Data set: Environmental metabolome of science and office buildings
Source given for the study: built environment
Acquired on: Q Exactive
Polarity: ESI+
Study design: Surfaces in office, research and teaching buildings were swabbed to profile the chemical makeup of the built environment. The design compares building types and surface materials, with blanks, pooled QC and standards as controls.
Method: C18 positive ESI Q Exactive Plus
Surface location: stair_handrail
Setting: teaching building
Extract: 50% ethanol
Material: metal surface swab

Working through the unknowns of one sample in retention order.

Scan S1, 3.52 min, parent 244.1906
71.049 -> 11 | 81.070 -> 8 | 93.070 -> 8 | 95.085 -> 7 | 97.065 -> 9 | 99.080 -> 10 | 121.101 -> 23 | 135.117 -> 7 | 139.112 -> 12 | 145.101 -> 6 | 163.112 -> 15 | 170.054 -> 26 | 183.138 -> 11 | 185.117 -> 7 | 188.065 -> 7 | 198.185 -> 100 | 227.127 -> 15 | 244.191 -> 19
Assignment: Likely formula C13H25NO3 ([M+H]+, ion C13H26NO3+). Estimated probability 0.82.
Peak formulas, by exact mass: 71.049 C4H7O+ | 81.070 C6H9+ | 93.070 C7H9+ | 95.085 C7H11+ | 97.065 C6H9O+ | 99.080 C6H11O+ | 121.101 C9H13+ | 135.117 C10H15+ | 139.112 C9H15O+ | 145.101 C11H13+ loss of C2H13NO3 | 163.112 C11H15O+ loss of C2H11NO2 | 183.138 C11H19O2+ loss of C2H7NO | 185.117 C10H17O3+ loss of C3H9N | 198.185 C12H24NO+ loss of CH2O2 | 244.191 C13H26NO3+ (precursor)

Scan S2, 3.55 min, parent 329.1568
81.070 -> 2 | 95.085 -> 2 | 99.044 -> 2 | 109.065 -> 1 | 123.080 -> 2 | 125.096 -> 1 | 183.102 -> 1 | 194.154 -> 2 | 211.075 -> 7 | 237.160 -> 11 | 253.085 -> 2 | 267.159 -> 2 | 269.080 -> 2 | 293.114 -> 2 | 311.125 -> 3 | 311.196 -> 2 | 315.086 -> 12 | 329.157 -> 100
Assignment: Fragments with one fitting formula: 125.096 C8H13O+, 123.080 C8H11O+, 109.065 C7H9O+, 99.044 C5H7O2+, 95.085 C7H11+, 81.070 C6H9+.

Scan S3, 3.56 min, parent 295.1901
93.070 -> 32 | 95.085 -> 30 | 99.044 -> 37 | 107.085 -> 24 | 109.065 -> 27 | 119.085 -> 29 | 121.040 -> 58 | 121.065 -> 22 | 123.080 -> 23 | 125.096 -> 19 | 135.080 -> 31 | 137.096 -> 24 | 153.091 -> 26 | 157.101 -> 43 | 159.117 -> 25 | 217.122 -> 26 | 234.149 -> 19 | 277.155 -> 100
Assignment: Likely formula C17H26O4 ([M+H]+, ion C17H27O4+). Estimated probability 0.73.
Peak formulas, by exact mass: 93.070 C7H9+ | 95.085 C7H11+ | 99.044 C5H7O2+ | 107.085 C8H11+ | 109.065 C7H9O+ | 119.085 C9H11+ | 121.065 C8H9O+ | 123.080 C8H11O+ | 125.096 C8H13O+ | 135.080 C9H11O+ | 137.096 C9H13O+ | 153.091 C9H13O2+ | 157.101 C12H13+ | 159.117 C12H15+ | 217.122 C14H17O2+ loss of C3H10O2

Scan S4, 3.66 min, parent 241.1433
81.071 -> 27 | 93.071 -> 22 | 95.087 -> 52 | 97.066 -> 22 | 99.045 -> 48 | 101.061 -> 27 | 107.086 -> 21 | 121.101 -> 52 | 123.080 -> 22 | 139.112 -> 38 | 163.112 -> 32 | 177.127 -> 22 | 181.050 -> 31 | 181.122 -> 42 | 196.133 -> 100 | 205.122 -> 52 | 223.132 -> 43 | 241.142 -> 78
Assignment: Best ion formula, uncertain: C13H21O4+. Estimated probability 0.87.
Possible structures for C13H20O4 [M+H]+ (probability): bis(prop-2-enyl) heptanedioate, C=CCOC(=O)CCCCCC(=O)OCC=C 0.04 | C#CCOC(=O)CCCCCCCCC(=O)O (in silico) 0.03 | 9-acetyloxynona-2,7-dienyl acetate, CC(=O)OCC=CCCCC=CCOC(C)=O 0.03 | not listed 0.90
Peak formulas, by exact mass: 107.086 C8H11+ | 121.101 C9H13+ | 123.080 C8H11O+ | 139.112 C9H15O+ | 163.112 C11H15O+ loss of C2H6O3 | 177.127 C12H17O+ loss of CH2O2 + H2O | 181.122 C11H17O2+ loss of C2H4O2 | 205.122 C13H17O2+ loss of 2 H2O | 223.132 C13H19O3+ loss of H2O | 241.142 C13H21O4+ (precursor)

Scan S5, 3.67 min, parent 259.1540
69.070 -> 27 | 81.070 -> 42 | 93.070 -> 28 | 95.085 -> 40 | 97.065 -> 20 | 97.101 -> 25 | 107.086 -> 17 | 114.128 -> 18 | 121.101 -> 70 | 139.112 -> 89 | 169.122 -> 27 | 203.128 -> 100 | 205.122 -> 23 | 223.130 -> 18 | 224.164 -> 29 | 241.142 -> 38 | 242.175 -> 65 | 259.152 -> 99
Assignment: Mass differences fit 3 H2O to 205.122, C6H10O5 to 97.101. Fragments with one fitting formula: 169.122 C10H17O2+, 139.112 C9H15O+, 121.101 C9H13+, 114.128 C7H16N+, 107.086 C8H11+, 97.101 C7H13+, 97.065 C6H9O+, 95.085 C7H11+, 93.070 C7H9+, 81.070 C6H9+, 69.070 C5H9+.

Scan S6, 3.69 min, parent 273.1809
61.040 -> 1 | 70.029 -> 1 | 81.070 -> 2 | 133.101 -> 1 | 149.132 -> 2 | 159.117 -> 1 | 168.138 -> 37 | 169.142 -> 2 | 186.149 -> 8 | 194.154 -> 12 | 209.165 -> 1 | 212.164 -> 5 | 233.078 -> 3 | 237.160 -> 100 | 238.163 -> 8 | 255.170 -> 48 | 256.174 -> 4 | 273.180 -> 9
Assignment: Likely formula C13H24N2O4 ([M+H]+, ion C13H25N2O4+). Likely class: Fatty Acyls. This scan alone may not settle the call. Estimated probability 0.80.
Peak formulas, by exact mass: 168.138 C10H18NO+ | 186.149 C10H20NO2+ loss of C3H5NO2 | 194.154 C12H20NO+ loss of CH5NO3 | 212.164 C12H22NO2+ loss of CH3NO2 | 237.160 C13H21N2O2+ loss of 2 H2O | 255.170 C13H23N2O3+ loss of H2O | 273.180 C13H25N2O4+ (precursor)

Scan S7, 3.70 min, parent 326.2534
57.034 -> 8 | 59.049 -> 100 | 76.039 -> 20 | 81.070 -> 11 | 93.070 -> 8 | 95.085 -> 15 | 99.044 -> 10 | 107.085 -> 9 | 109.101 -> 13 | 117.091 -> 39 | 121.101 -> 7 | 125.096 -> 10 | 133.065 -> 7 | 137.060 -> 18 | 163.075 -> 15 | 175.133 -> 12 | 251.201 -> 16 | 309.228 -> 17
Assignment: [M+NH4]+ of C15H32O6; probably PPG (5), CC(O)COC(C)COC(C)COC(C)COC(C)CO or a near isomer. Likely class: Organooxygen compounds. Estimated probability 0.73.
Possible structures for C15H32O6 [M+NH4]+ (probability): PPG (5), CC(O)COC(C)COC(C)COC(C)COC(C)CO 0.27 | OCCCOCCCOCCCOCCCOCCCO 0.15 | not listed 0.58
Peak formulas, by exact mass: 57.034 C3H5O+ | 59.049 C3H7O+ | 81.070 C6H9+ | 93.070 C7H9+ | 95.085 C7H11+ | 99.044 C5H7O2+ | 107.085 C8H11+ | 109.101 C8H13+ | 117.091 C6H13O2+ | 121.101 C9H13+ | 125.096 C8H13O+ | 133.065 C9H9O+ | 137.060 C8H9O2+ | 175.133 C9H19O3+

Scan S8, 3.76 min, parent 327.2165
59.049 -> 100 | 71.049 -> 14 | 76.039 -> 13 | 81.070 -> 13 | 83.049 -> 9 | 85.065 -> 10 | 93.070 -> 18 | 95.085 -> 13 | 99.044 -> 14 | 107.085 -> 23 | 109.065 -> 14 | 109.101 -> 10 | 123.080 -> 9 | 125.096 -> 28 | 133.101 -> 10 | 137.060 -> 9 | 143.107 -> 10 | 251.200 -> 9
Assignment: Likely formula C18H30O5 ([M+H]+, ion C18H31O5+). Estimated probability 0.84.
Peak formulas, by exact mass: 59.049 C3H7O+ | 71.049 C4H7O+ | 81.070 C6H9+ | 83.049 C5H7O+ | 85.065 C5H9O+ | 93.070 C7H9+ | 95.085 C7H11+ | 99.044 C5H7O2+ | 107.085 C8H11+ | 109.065 C7H9O+ | 109.101 C8H13+ | 123.080 C8H11O+ | 125.096 C8H13O+ | 133.101 C10H13+ | 137.060 C8H9O2+ | 143.107 C8H15O2+ | 251.200 C16H27O2+ loss of C2H4O3

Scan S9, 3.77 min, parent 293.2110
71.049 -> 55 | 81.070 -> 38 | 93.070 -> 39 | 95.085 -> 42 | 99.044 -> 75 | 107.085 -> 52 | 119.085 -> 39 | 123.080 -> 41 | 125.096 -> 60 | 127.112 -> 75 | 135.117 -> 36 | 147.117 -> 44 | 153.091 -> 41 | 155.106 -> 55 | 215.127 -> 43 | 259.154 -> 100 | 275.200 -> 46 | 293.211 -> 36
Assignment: Likely formula C18H28O3 ([M+H]+, ion C18H29O3+). Estimated probability 0.86.
Peak formulas, by exact mass: 71.049 C4H7O+ | 81.070 C6H9+ | 93.070 C7H9+ | 95.085 C7H11+ | 99.044 C5H7O2+ | 107.085 C8H11+ | 119.085 C9H11+ | 123.080 C8H11O+ | 125.096 C8H13O+ | 127.112 C8H15O+ | 135.117 C10H15+ | 147.117 C11H15+ | 153.091 C9H13O2+ | 155.106 C9H15O2+ | 275.200 C18H27O2+ loss of H2O | 293.211 C18H29O3+ (precursor)

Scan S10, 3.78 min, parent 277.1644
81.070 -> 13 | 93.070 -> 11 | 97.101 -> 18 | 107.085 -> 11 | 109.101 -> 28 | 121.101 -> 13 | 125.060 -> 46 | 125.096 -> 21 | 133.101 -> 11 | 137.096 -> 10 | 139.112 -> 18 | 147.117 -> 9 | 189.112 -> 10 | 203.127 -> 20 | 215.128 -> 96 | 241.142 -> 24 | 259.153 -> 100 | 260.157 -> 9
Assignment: Probably MG 10:1;O2, C13H24O6, as [M+H]+. Estimated probability 0.77.
Peak formulas, by exact mass: 81.070 C6H9+ | 93.070 C7H9+ | 97.101 C7H13+ | 107.085 C8H11+ | 109.101 C8H13+ | 121.101 C9H13+ | 125.060 C7H9O2+ | 125.096 C8H13O+ | 133.101 C10H13+ | 137.096 C9H13O+ | 139.112 C9H15O+ | 147.117 C11H15+ | 189.112 C9H17O4+ loss of C4H8O2 | 203.127 C10H19O4+ loss of C3H6O2 | 215.128 C11H19O4+ loss of C2H6O2 | 241.142 C13H21O4+ loss of 2 H2O | 259.153 C13H23O5+ loss of H2O

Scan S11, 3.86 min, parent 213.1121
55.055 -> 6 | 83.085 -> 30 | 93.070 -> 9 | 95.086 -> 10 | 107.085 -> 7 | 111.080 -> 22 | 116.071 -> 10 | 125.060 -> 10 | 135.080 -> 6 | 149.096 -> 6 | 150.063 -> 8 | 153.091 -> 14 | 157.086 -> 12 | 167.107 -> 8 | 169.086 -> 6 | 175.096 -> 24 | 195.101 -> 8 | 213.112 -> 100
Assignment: Mass differences fit H2O to 195.101, CH2O2 to 167.107, C2H4O2 to 153.091, CH2O2 + H2O to 149.096. Fragments with one fitting formula: 169.086 C9H13O3+, 157.086 C8H13O3+, 149.096 C10H13O+, 135.080 C9H11O+, 125.060 C7H9O2+, 111.080 C7H11O+, 107.085 C8H11+, 95.086 C7H11+, 93.070 C7H9+, 83.085 C6H11+, 55.055 C4H7+.

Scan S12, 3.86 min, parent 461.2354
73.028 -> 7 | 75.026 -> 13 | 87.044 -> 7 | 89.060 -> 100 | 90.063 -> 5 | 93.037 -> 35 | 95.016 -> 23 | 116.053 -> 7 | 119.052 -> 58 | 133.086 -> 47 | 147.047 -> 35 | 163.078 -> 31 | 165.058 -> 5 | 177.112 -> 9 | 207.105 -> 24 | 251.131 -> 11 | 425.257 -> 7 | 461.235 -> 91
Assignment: Best ion formula, uncertain: C20H38NaO10+. This ion alone may not settle the call.

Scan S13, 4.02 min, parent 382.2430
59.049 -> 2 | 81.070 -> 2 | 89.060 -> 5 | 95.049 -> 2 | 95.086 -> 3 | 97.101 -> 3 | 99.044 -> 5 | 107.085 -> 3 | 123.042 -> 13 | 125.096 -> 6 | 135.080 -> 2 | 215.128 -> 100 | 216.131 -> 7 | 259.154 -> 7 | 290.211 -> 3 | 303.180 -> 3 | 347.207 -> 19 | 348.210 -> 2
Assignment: Likely formula C17H32O8 ([M+NH4]+, ion C17H36NO8+). Some main peaks are unassigned, so the spectrum may be mixed.

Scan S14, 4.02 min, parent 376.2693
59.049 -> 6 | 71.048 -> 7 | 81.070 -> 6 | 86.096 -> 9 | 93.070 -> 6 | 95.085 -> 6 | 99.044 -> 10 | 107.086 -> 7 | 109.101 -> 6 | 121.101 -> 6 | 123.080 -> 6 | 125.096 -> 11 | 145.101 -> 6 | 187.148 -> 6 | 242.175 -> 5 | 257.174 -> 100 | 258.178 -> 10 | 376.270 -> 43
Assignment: Best ion formula, uncertain: C19H38NO6+. Estimated probability 0.56.
Peak formulas, by exact mass: 59.049 C3H7O+ | 71.048 C4H7O+ | 81.070 C6H9+ | 86.096 C5H12N+ | 93.070 C7H9+ | 95.085 C7H11+ | 99.044 C5H7O2+ | 107.086 C8H11+ | 109.101 C8H13+ | 121.101 C9H13+ | 123.080 C8H11O+ | 125.096 C8H13O+ | 145.101 C11H13+ | 187.148 C14H19+ | 242.175 C13H24NO3+ | 257.174 C14H25O4+ | 376.270 C19H38NO6+ (precursor)

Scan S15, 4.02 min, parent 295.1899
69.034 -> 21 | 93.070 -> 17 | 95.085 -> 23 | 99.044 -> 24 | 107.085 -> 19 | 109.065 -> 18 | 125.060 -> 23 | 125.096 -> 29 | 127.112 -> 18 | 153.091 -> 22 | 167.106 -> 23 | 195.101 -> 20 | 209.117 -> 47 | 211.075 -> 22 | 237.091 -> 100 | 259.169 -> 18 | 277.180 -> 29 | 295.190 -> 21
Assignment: Composition C17H27O4+; not identified further. Estimated probability 0.98.
Peak formulas, by exact mass: 69.034 C4H5O+ | 93.070 C7H9+ | 95.085 C7H11+ | 99.044 C5H7O2+ | 107.085 C8H11+ | 109.065 C7H9O+ | 125.060 C7H9O2+ | 125.096 C8H13O+ | 127.112 C8H15O+ | 153.091 C9H13O2+ | 167.106 C10H15O2+ | 195.101 C11H15O3+ | 209.117 C12H17O3+ loss of C5H10O | 259.169 C17H23O2+ loss of 2 H2O | 277.180 C17H25O3+ loss of H2O | 295.190 C17H27O4+ (precursor)

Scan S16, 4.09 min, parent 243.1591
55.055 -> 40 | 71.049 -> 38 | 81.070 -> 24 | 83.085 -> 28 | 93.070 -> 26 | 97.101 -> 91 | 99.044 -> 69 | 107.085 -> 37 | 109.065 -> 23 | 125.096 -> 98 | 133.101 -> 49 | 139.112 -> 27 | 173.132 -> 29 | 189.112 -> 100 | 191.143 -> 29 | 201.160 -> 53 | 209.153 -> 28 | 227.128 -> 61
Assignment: Likely formula C13H22O4 ([M+H]+, ion C13H23O4+). Estimated probability 0.82.
Peak formulas, by exact mass: 55.055 C4H7+ | 71.049 C4H7O+ | 81.070 C6H9+ | 83.085 C6H11+ | 93.070 C7H9+ | 97.101 C7H13+ | 99.044 C5H7O2+ | 107.085 C8H11+ | 109.065 C7H9O+ | 125.096 C8H13O+ | 133.101 C10H13+ | 139.112 C9H15O+ | 189.112 C9H17O4+ loss of C4H6 | 227.128 C12H19O4+ loss of CH4

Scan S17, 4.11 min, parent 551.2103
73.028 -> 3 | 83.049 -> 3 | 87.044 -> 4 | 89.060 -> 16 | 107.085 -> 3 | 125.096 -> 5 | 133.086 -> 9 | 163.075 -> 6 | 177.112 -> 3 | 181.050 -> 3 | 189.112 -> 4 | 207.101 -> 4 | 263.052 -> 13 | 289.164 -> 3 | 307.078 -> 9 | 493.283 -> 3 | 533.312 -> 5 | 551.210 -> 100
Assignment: Best ion formula, uncertain: C25H36NaO12+. This ion alone may not settle the call. Estimated probability 0.60.
Peak formulas, by exact mass: 73.028 C3H5O2+ | 83.049 C5H7O+ | 87.044 C4H7O2+ | 89.060 C4H9O2+ | 107.085 C8H11+ | 125.096 C8H13O+ | 133.086 C6H13O3+ | 163.075 C10H11O2+ | 177.112 C8H17O4+ | 181.050 C9H9O4+ | 189.112 C9H17O4+ | 207.101 C12H15O3+ | 263.052 C11H12NaO6+ | 289.164 C14H25O6+ | 307.078 C13H16NaO7+ | 551.210 C25H36NaO12+ (precursor)

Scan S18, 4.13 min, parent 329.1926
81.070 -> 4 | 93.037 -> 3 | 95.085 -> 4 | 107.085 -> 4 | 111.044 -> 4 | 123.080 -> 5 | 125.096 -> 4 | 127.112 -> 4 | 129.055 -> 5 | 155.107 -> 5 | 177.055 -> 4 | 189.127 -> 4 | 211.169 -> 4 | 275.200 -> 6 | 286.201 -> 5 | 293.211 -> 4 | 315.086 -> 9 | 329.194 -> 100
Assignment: Fragments with one fitting formula: 129.055 C6H9O3+, 127.112 C8H15O+, 125.096 C8H13O+, 123.080 C8H11O+, 111.044 C6H7O2+, 107.085 C8H11+, 95.085 C7H11+, 81.070 C6H9+.

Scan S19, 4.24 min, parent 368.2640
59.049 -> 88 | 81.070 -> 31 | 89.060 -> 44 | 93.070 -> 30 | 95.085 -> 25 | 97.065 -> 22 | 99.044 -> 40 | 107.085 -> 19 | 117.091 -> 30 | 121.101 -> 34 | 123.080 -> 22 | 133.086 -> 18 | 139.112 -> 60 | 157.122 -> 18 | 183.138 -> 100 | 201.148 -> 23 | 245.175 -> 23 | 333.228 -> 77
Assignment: Mass differences fit H2O + NH3 to 333.228. Formula candidates: C17H38NO7+, score 0.82. Top candidate: [M+NH4]+ of C17H34O7. Under C17H38NO7+: fragments: 333.228 C17H33O6+, 201.148 C11H21O3+, 183.138 C11H19O2+, 157.122 C9H17O2+, 139.112 C9H15O+, 133.086 C6H13O3+, 123.080 C8H11O+, 121.101 C9H13+, 117.091 C6H13O2+, 107.085 C8H11+, 99.044 C5H7O2+, 97.065 C6H9O+, 95.085 C7H11+, 93.070 C7H9+, 89.060 C4H9O2+, 81.070 C6H9+, 59.049 C3H7O+.

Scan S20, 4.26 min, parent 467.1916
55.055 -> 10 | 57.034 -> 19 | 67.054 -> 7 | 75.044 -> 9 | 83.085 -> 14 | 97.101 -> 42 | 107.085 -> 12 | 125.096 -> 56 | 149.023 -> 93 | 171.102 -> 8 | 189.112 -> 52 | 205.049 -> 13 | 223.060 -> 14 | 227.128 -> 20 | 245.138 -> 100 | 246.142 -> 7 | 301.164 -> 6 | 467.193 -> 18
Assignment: Formula candidates: C23H31O10+, score 0.68. Under C23H31O10+: main product ions: 301.164 C15H25O6+, 245.138 C12H21O5+, 227.128 C12H19O4+, 223.060 C11H11O5+, 205.049 C11H9O4+, 189.112 C9H17O4+, 171.102 C9H15O3+, 149.023 C8H5O3+, 125.096 C8H13O+, 107.085 C8H11+, 97.101 C7H13+, 83.085 C6H11+, 75.044 C3H7O2+, 67.054 C5H7+, 57.034 C3H5O+, 55.055 C4H7+.

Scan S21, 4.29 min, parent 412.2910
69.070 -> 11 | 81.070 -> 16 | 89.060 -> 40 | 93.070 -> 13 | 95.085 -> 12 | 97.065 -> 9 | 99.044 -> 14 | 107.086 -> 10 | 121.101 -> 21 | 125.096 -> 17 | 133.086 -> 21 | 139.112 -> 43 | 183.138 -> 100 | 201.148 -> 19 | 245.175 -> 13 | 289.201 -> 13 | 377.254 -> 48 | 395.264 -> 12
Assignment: Likely formula C19H38O8 ([M+NH4]+, ion C19H42NO8+). Estimated probability 0.77.
Peak formulas, by exact mass: 69.070 C5H9+ | 81.070 C6H9+ | 89.060 C4H9O2+ | 93.070 C7H9+ | 95.085 C7H11+ | 97.065 C6H9O+ | 99.044 C5H7O2+ | 107.086 C8H11+ | 121.101 C9H13+ | 125.096 C8H13O+ | 133.086 C6H13O3+ | 139.112 C9H15O+ | 183.138 C11H19O2+ | 201.148 C11H21O3+ | 377.254 C19H37O7+ loss of H2O + NH3 | 395.264 C19H39O8+ loss of NH3

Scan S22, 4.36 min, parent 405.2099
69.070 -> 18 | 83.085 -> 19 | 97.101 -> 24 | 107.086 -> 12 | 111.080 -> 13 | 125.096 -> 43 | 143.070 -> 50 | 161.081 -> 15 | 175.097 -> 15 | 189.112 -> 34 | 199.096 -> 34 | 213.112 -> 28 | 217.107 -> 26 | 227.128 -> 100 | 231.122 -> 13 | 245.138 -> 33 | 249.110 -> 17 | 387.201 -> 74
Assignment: Best ion formula, uncertain: C19H33O9+.
Peak formulas, by exact mass: 69.070 C5H9+ | 83.085 C6H11+ | 97.101 C7H13+ | 107.086 C8H11+ | 111.080 C7H11O+ | 125.096 C8H13O+ | 143.070 C7H11O3+ | 161.081 C7H13O4+ | 175.097 C8H15O4+ | 189.112 C9H17O4+ | 199.096 C10H15O4+ | 213.112 C11H17O4+ | 217.107 C10H17O5+ | 227.128 C12H19O4+ | 231.122 C11H19O5+ | 245.138 C12H21O5+ | 387.201 C19H31O8+ loss of H2O

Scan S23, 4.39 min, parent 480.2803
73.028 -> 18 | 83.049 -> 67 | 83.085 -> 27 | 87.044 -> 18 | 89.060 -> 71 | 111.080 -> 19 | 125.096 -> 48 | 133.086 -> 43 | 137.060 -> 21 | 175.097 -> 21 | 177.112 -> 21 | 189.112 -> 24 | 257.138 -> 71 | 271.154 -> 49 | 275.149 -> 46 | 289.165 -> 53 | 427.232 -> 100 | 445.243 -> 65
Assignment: Best ion formula, uncertain: C22H42NO10+. This ion alone may not settle the call. Estimated probability 0.60.
Peak formulas, by exact mass: 73.028 C3H5O2+ | 83.049 C5H7O+ | 83.085 C6H11+ | 87.044 C4H7O2+ | 89.060 C4H9O2+ | 111.080 C7H11O+ | 125.096 C8H13O+ | 133.086 C6H13O3+ | 137.060 C8H9O2+ | 175.097 C8H15O4+ | 177.112 C8H17O4+ | 189.112 C9H17O4+ | 257.138 C13H21O5+ | 271.154 C14H23O5+ | 275.149 C13H23O6+ | 289.165 C14H25O6+ | 427.232 C22H35O8+ loss of 2 H2O + NH3 | 445.243 C22H37O9+ loss of H2O + NH3

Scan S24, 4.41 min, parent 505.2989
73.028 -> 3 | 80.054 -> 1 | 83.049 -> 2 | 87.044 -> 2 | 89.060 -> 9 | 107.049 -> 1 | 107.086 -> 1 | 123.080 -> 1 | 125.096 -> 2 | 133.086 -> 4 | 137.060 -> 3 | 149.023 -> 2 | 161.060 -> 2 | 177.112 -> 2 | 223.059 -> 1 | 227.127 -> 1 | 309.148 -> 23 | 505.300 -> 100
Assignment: Best ion formula, uncertain: C23H46NaO10+. This ion alone may not settle the call.

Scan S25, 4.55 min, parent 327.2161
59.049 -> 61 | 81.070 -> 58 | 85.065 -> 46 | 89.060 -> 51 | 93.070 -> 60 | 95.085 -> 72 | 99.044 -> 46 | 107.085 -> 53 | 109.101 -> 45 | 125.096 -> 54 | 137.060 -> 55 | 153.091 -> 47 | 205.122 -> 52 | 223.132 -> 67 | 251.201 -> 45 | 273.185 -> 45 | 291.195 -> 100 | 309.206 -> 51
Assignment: Likely formula C18H30O5 ([M+H]+, ion C18H31O5+). Estimated probability 0.77.
Peak formulas, by exact mass: 59.049 C3H7O+ | 81.070 C6H9+ | 85.065 C5H9O+ | 93.070 C7H9+ | 95.085 C7H11+ | 99.044 C5H7O2+ | 107.085 C8H11+ | 109.101 C8H13+ | 125.096 C8H13O+ | 137.060 C8H9O2+ | 153.091 C9H13O2+ | 223.132 C13H19O3+ | 251.201 C16H27O2+ loss of C2H4O3 | 273.185 C18H25O2+ loss of 3 H2O | 291.195 C18H27O3+ loss of 2 H2O | 309.206 C18H29O4+ loss of H2O
